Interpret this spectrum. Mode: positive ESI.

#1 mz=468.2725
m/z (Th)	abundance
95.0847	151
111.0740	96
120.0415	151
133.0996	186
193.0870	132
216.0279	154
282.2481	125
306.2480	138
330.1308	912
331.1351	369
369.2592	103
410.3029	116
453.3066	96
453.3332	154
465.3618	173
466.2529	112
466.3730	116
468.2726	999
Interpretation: Candidate ion formulas, none certain: C21H43NO8P+ (70% of fragment height). Retention 5.4 min.

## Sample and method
Sample origin: Homo sapiens
Acquired on: maXis
Material: skin
Clinical group: healthy
Study: DrugMetabolism
